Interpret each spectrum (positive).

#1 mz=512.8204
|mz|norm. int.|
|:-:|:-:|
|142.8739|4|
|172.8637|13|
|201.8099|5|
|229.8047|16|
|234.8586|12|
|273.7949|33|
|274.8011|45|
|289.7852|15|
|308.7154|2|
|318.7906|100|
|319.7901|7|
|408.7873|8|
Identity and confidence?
Likely inorganic or metal-containing ion. Retention 27.5 min.

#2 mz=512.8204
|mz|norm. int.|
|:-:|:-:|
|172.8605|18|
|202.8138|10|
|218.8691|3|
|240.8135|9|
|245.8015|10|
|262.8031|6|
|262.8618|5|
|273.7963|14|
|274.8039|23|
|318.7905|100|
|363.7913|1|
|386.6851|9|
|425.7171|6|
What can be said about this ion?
Likely inorganic or metal-containing ion. Retention 27.4 min.

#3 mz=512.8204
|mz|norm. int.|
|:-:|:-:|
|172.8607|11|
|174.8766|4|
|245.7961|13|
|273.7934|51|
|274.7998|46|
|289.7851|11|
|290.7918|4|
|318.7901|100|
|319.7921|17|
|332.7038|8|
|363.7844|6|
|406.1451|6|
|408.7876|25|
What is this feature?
Likely inorganic or metal-containing ion. Retention 27.4 min.

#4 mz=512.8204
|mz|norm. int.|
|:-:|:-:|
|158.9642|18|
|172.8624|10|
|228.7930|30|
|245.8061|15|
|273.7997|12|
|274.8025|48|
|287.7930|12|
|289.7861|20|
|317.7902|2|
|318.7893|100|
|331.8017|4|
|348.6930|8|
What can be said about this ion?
Likely inorganic or metal-containing ion. Retention 27.7 min.

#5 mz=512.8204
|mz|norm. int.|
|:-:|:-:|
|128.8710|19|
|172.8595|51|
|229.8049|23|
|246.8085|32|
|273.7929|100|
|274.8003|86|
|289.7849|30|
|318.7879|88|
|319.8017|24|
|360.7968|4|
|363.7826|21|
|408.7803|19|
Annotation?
Likely inorganic or metal-containing ion. Retention 27.6 min.

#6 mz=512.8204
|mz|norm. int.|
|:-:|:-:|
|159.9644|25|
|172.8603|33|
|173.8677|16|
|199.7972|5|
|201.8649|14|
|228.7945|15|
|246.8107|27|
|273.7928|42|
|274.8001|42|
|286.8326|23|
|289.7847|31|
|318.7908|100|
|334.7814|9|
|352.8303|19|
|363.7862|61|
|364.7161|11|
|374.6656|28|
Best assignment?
Likely inorganic or metal-containing ion. Retention 27.5 min.

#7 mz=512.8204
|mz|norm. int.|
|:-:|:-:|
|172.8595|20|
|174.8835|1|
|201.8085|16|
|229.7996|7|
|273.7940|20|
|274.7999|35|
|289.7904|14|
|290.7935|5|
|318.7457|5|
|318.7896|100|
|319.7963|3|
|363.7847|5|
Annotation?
Likely inorganic or metal-containing ion. Retention 27.6 min.

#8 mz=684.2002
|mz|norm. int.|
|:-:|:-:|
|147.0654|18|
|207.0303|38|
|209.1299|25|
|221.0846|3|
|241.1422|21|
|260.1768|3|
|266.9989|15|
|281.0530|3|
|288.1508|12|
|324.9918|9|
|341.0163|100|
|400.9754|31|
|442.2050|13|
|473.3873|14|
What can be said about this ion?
Likely siloxane background ion. A better scan would help confirm this. Retention 26.6 min.

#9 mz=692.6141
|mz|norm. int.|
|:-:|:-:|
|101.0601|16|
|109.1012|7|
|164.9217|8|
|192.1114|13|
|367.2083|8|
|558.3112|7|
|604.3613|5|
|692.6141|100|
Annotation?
Likely the lipid Cer 41:0;O4 (C41H83NO5, [M+Na]+). Another ion of the same compound would help confirm this. Retention 26.6 min.
Peak formulas, by exact mass: 101.0601 C5H9O2+; 109.1012 C8H13+; 692.6141 C41H83NNaO5+ precursor

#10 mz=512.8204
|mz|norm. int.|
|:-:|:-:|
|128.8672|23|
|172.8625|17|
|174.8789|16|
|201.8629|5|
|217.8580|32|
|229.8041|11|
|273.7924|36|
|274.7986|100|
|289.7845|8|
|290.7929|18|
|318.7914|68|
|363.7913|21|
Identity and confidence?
Likely inorganic or metal-containing ion. Retention 27.6 min.

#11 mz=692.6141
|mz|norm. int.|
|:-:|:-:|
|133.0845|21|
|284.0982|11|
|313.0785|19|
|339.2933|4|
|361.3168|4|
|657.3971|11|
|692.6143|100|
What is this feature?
The ion is C41H83NNaO5+. Another ion of the same compound would help confirm this. Retention 26.6 min.

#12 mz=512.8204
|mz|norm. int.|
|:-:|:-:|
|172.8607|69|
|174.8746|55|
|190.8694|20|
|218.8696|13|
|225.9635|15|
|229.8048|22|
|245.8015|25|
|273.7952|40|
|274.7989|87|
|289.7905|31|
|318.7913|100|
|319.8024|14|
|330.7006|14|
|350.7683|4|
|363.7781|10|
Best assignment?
Likely inorganic or metal-containing ion. Retention 27.5 min.

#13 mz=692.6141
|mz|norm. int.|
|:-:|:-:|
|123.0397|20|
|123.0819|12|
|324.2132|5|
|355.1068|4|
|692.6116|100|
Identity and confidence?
The ion is C41H83NNaO5+. Another ion of the same compound would help confirm this. Retention 26.6 min.

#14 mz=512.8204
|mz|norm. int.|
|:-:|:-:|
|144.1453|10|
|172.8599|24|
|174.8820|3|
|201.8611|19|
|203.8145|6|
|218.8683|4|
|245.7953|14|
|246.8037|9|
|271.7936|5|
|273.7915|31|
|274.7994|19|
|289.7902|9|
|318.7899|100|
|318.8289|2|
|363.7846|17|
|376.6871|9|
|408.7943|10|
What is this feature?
Likely inorganic or metal-containing ion. Retention 27.5 min.

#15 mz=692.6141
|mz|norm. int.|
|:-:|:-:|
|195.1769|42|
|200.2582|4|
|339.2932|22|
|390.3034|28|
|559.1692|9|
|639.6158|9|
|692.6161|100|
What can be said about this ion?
The ion is C41H83NNaO5+. Another ion of the same compound would help confirm this. Retention 26.5 min.

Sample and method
Species: Oldenlandia diffusa
MS platform: 6545 Q-TOF LC/MS
Preparation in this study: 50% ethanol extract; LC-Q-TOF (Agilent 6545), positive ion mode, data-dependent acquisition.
Run details: extract: 50% ethanol; material: herbal medicine (traditional Chinese medicine) extract
Project: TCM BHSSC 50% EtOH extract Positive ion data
Keywords: TCM, 50% EtOH extract
